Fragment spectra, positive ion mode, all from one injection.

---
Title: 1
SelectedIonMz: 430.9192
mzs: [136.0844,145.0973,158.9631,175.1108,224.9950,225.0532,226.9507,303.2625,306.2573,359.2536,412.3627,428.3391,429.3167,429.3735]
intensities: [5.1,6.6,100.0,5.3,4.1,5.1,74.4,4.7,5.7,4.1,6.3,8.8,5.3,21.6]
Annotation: Likely inorganic or metal-containing ion. This scan alone may not settle the call. (p = 0.60). Observed at 20.3 min.

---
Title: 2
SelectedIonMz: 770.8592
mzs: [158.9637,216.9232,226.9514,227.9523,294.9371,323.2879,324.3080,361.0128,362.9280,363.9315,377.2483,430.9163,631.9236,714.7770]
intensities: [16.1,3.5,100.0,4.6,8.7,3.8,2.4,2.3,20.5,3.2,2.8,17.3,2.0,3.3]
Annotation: Reads as salt cluster ion (C11H7O18F6Na10+). This scan alone may not settle the call. (p = 0.75). Observed at 20.3 min.

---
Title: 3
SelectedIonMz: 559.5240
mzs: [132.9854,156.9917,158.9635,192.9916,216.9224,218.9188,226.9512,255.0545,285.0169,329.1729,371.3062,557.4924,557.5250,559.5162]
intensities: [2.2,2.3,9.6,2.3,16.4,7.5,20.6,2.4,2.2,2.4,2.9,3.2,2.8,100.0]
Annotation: Likely inorganic or metal-containing ion. This scan alone may not settle the call. (p = 0.61). Observed at 20.4 min.

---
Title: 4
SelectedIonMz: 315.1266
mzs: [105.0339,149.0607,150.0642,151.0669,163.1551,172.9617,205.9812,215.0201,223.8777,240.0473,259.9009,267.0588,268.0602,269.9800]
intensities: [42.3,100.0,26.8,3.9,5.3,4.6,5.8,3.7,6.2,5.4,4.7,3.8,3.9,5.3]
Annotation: Likely Diethylene glycol dibenzoate, O=C(OCCOCCOC(=O)c1ccccc1)c1ccccc1 or a close isomer (C18H18O5, [M+H]+). (p = 0.87). Observed at 20.9 min.
Annotated peaks: m/z 105.0339 C7H5O+; m/z 149.0607 C9H9O2+ loss of C9H10O3
Candidates for C18H18O5 [M+H]+, with the chance of each: Diethylene glycol dibenzoate, O=C(OCCOCCOC(=O)c1ccccc1)c1ccccc1: 43%; none of these: 57%

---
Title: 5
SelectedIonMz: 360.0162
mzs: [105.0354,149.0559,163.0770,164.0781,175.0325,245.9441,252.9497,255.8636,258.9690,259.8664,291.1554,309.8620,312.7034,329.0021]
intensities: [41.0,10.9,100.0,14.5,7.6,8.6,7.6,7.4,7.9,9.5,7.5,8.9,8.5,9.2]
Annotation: No confident formula. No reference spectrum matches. Observed at 21.0 min.

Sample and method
Study organism: Colostethus panamansis
Instrument: maXis
Sample: setting: dorsal skin; medium: R2A broth; extract: ethyl acetate
Project: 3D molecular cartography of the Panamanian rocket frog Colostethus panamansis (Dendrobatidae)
